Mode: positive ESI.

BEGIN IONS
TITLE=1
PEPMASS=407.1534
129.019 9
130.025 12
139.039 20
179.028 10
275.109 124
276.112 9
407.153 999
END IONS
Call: Ion formula probably C15H28NaO11+. This ion alone may not settle the call. tR 0.5 min.
Peak assignments: m/z 129.019 C5H5O4+ | m/z 139.039 C7H7O3+ | m/z 275.109 C10H20NaO7+ | m/z 407.153 C15H28NaO11+ precursor

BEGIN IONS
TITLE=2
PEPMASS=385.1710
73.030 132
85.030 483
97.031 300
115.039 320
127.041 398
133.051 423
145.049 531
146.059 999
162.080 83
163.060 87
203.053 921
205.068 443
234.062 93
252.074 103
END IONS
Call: The ion is C15H29O11+. This scan alone may not settle the call. tR 0.5 min.

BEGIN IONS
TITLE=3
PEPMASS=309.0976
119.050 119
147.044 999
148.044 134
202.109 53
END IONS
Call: [M+H-H2O]+ of C15H18O8; a weak lead is O=C(C=Cc1ccc(O)cc1)OC1C(O)OC(CO)C(O)C1O or something close to it. Likely class: Cinnamic acids and derivatives. tR 3.7 min.
Peak assignments: m/z 119.050 C8H7O+ | m/z 147.044 C9H7O2+

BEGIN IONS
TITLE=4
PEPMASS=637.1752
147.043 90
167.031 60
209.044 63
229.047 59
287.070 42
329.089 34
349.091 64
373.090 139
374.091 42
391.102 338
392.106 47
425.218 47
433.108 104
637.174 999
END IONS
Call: [M+Na]+ of C27H34O16; a weak lead is CC(=O)OCC1OC(OC2(COC(C)=O)OC(CO)C(O)C2OC(=O)C=Cc2ccc(O)cc2)C(O)C(OC(C)=O)C1O or something close to it. tR 4.2 min.
Peak assignments: m/z 167.031 C6H8NaO4+ | m/z 209.044 C10H9O5+ | m/z 229.047 C11H10NaO4+ | m/z 287.070 C19H11O3+ | m/z 329.089 C14H17O9+ | m/z 373.090 C17H18NaO8+ | m/z 637.174 C27H34NaO16+ precursor
Ranked candidates for C27H34O16 [M+Na]+: CC(=O)OCC1OC(OC2(CO)OC(CO)C(OC(C)=O)C2OC(=O)C=Cc2ccc(O)cc2)C(OC(C)=O)C(O)C1O (0.07) | CC(=O)OCC1OC(OC2(COC(C)=O)OC(CO)C(O)C2OC(=O)C=Cc2ccc(O)cc2)C(O)C(O)C1OC(C)=O (0.05) | CC(=O)OCC1OC(OC2(CO)OC(CO)C(OC(C)=O)C2OC(=O)C=Cc2ccc(O)cc2)C(O)C(O)C1OC(C)=O (0.04) | CC(=O)OCC1OC(OC2(COC(C)=O)OC(CO)C(O)C2OC(=O)C=Cc2ccc(O)cc2)C(O)C(OC(C)=O)C1O (0.03) | not listed (0.81)

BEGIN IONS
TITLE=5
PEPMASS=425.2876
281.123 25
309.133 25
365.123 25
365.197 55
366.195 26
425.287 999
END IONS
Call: The ion is C22H42NaO6+. This ion alone may not settle the call. tR 8.7 min.

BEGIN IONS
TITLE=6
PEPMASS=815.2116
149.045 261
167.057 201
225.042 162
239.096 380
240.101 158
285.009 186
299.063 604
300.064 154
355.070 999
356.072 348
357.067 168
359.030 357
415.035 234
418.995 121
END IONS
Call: Likely siloxane background ion. tR 10.9 min.

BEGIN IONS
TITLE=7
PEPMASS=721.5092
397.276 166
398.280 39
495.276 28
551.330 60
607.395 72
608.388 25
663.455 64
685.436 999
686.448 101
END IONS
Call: Ion formula probably C44H70N2O4P+. This ion alone may not settle the call. Much of the strong signal is not assigned to this ion. tR 11.8 min.

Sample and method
Source given for the study: food metagenome
MS platform: maXis
Extract: ethanol
Method: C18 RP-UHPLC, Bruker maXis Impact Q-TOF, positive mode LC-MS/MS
Material: food and beverage
Title: Global Foodomics dataset 3500
Repository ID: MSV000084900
